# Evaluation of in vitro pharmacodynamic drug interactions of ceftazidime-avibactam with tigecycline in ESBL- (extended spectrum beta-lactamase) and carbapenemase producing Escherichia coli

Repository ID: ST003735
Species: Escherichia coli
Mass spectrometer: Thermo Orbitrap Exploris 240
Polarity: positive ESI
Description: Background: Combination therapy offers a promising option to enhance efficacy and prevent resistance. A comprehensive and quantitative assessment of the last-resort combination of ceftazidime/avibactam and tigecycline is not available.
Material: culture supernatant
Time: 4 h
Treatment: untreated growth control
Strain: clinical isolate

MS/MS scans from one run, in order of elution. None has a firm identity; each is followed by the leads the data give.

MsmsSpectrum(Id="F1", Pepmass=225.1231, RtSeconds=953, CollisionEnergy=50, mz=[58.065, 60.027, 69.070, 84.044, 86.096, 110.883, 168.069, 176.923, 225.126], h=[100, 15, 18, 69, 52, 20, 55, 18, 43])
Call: Fragments with one fitting formula: 86.096 C5H12N+, 84.044 C4H6NO+, 69.070 C5H9+, 58.065 C3H8N+. The spectrum may be mixed.

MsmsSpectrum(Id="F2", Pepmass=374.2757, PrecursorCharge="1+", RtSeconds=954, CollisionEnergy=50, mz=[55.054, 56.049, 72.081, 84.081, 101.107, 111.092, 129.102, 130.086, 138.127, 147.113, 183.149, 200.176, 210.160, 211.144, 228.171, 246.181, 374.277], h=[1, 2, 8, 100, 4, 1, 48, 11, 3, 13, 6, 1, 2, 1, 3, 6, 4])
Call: Tentatively lysylvalyllysine, CC(C)C(NC(=O)C(N)CCCCN)C(=O)NC(CCCCN)C(=O)O or a related isomer (C17H35N5O4, [M+H]+). Class: Polypeptides. (p = 0.52).
Chance of each structure for C17H35N5O4 [M+H]+: lysylvalyllysine, CC(C)C(NC(=O)C(N)CCCCN)C(=O)NC(CCCCN)C(=O)O (0.52); not listed (0.48)
Peak formulas, by exact mass: m/z 374.277 precursor; m/z 246.181 C11H24N3O3+; m/z 183.149 C10H19N2O+; m/z 147.113 C6H15N2O2+; m/z 130.086 C6H12NO2+; m/z 129.102 C6H13N2O+; m/z 101.107 C5H13N2+; m/z 84.081 C5H10N+; m/z 72.081 C4H10N+

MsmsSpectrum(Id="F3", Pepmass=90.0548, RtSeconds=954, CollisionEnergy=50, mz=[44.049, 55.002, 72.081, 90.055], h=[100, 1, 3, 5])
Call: C3H8NO2+; most likely C3H7NO2 as [M+H]+. No structure assigned. (p = 0.76).
Chance of each structure for C3H7NO2 [M+H]+: Alanine, CC(N)C(=O)O (0.30); not listed (0.70)
Peak formulas, by exact mass: m/z 90.055 precursor; m/z 44.049 C2H6N+ (CH2O2 lost)

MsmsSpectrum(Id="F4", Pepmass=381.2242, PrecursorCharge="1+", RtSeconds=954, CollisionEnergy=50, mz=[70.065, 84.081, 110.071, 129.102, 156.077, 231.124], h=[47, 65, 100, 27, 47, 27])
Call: Tentatively NCCCCC(NC(=O)C1CCCN1)C(=O)NC(Cc1cnc[nH]1)C(=O)O or a related isomer (C17H28N6O4, [M+H]+). Class: Polypeptides. (p = 0.67).
Chance of each structure for C17H28N6O4 [M+H]+: NCCCCC(NC(=O)C1CCCN1)C(=O)NC(Cc1cnc[nH]1)C(=O)O (0.67); not listed (0.33)
Peak formulas, by exact mass: m/z 231.124 C12H15N4O+; m/z 156.077 C6H10N3O2+; m/z 129.102 C6H13N2O+; m/z 110.071 C5H8N3+; m/z 84.081 C5H10N+; m/z 70.065 C4H8N+

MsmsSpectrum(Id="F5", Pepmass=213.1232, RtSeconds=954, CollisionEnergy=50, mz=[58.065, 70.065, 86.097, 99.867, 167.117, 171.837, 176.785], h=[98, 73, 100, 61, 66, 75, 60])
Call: Ion formula C10H17N2O3+; adduct and structure open. This scan alone may not settle the call. (p = 0.97).
Peak formulas, by exact mass: m/z 167.117 C9H15N2O+ (CH2O2 lost); m/z 86.097 C5H12N+; m/z 70.065 C4H8N+; m/z 58.065 C3H8N+

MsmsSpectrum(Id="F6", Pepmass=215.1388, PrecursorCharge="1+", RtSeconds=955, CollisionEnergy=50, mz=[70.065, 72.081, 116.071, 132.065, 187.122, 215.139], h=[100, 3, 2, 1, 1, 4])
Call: [M+H]+ of C10H18N2O3; probably H-Pro-Val-OH, CC(C)C(NC(=O)C1CCCN1)C(=O)O or a near isomer. Class: Carboxylic acids and derivatives. (p = 0.78).
Chance of each structure for C10H18N2O3 [M+H]+: H-Pro-Val-OH, CC(C)C(NC(=O)C1CCCN1)C(=O)O (0.78); not listed (0.22)
Peak formulas, by exact mass: m/z 215.139 precursor; m/z 70.065 C4H8N+

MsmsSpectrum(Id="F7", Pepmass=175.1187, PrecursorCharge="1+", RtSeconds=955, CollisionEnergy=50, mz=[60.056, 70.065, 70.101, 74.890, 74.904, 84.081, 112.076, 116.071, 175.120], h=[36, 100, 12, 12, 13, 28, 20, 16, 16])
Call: C6H15N4O2+; most likely C6H14N4O2 as [M+H]+. No structure assigned. Class: Carboxylic acids and derivatives. This scan alone may not settle the call. (p = 0.80).
Chance of each structure for C6H14N4O2 [M+H]+: Arginine, NC(N)=NCCCC(N)C(=O)O (0.44); not listed (0.56)
Peak formulas, by exact mass: m/z 175.120 precursor; m/z 116.071 C5H10NO2+ (CH5N3 lost); m/z 84.081 C5H10N+ (CH5N3O2 lost); m/z 70.065 C4H8N+

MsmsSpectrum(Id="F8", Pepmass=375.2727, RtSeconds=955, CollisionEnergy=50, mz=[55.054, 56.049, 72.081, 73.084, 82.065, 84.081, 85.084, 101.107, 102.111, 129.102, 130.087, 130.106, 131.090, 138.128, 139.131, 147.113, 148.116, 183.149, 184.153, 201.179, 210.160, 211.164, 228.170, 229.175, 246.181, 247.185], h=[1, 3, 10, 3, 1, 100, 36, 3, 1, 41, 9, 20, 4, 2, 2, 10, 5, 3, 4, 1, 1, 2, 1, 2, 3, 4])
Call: Fragments with one fitting formula: 147.113 C6H15N2O2+, 129.102 C6H13N2O+, 84.081 C5H10N+, 72.081 C4H10N+. The spectrum may be mixed.
